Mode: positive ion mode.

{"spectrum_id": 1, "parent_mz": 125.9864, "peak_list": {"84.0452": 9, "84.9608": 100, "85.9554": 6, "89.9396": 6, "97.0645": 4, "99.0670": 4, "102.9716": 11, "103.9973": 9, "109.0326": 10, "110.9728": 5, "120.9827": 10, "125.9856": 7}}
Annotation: Likely calcium adduct ion: CaC3H4NO2+. RT 1.4 min.

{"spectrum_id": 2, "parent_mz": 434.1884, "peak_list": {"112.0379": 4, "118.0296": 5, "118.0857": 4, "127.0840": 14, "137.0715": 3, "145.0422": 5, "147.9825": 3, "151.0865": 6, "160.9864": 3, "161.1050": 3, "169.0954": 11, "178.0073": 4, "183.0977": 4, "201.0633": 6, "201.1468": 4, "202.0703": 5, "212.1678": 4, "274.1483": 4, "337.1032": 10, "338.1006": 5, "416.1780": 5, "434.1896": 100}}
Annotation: Precursor loses H2O to 416.1780. Fragments with one fitting formula: 151.0865 C8H11N2O+, 118.0857 C5H12NO2+. RT 1.5 min.

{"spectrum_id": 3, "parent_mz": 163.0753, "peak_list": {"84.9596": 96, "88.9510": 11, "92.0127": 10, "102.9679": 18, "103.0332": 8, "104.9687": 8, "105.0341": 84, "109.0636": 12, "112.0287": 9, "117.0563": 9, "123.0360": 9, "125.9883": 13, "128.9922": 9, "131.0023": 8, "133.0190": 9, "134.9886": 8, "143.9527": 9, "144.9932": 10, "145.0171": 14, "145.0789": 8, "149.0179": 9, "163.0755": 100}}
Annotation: Tentative composition C10H11O2+. May be an in-source fragment. RT 1.5 min.

{"spectrum_id": 4, "parent_mz": 343.1539, "peak_list": {"87.0555": 4, "94.9986": 4, "96.0523": 4, "97.0957": 4, "105.0332": [39, "C7H5O+"], "106.9457": 5, "110.0711": 11, "129.1003": 4, "154.9106": 4, "163.0756": [100, "C10H11O2+"], "164.0814": 7, "171.1467": 9, "200.9987": 5, "207.0368": 5, "229.0596": 4, "244.0466": 4, "249.1553": 4, "271.1108": [4, "C20H15O+"], "288.1544": 4, "305.0988": 4, "313.0536": 4, "314.0713": 4}}
Annotation: [M+H]+ of C20H22O5; probably Di(propylene glycol) dibenzoate, CC(COCC(C)OC(=O)c1ccccc1)OC(=O)c1ccccc1 or a near isomer. Likely class: Benzene and substituted derivatives. RT 1.6 min.
Possible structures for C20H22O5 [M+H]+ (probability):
- 45% Di(propylene glycol) dibenzoate, CC(COCC(C)OC(=O)c1ccccc1)OC(=O)c1ccccc1
- 6% 2-(2-benzoyloxypropoxy)propyl benzoate, CC(COC(=O)c1ccccc1)OCC(C)OC(=O)c1ccccc1
- 6% 3-(3-benzoyloxypropoxy)propyl benzoate, O=C(OCCCOCCCOC(=O)c1ccccc1)c1ccccc1
- 43% none of these

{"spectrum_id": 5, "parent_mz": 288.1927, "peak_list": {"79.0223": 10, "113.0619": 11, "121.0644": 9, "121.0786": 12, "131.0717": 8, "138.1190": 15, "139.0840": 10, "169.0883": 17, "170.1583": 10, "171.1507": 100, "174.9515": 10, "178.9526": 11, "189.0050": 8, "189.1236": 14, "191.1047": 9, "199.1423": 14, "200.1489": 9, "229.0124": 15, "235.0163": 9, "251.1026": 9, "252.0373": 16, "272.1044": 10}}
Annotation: Tentative composition C13H26N3O4+. A better scan would help confirm this. RT 1.6 min.

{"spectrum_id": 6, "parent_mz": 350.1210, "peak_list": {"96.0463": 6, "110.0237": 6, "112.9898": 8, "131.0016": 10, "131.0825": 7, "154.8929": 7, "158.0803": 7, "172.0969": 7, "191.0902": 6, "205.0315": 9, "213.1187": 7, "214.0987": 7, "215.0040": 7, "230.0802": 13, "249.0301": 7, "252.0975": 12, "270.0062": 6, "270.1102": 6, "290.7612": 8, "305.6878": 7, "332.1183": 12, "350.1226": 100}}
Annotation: Composition C15H21NNaO7+; not identified further. Another ion of the same compound would help confirm this. RT 1.6 min.

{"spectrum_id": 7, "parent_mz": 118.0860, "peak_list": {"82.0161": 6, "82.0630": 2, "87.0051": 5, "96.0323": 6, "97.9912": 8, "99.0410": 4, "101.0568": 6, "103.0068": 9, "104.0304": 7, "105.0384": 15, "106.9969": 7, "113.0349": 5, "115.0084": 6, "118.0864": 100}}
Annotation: Composition C5H12NO2+; not identified further. A better scan would help confirm this. RT 1.6 min.

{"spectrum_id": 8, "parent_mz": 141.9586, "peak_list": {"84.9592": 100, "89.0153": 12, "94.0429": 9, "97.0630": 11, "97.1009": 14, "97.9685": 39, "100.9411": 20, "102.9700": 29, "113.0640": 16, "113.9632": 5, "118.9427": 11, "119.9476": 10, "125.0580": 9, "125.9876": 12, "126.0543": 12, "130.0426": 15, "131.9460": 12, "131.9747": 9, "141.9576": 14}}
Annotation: Reads as inorganic or metal-containing ion. RT 1.7 min.

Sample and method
Organism or sample type: Homo sapiens
Instrument: maXis
Sample: material: stool; extract: ethanol extraction; recent antibiotic use: <1 month
Study: CMI - UVA Fecal Metabolomics 10.11.2018
Keywords: CMI, GNPS, Fecal, Metabolomics
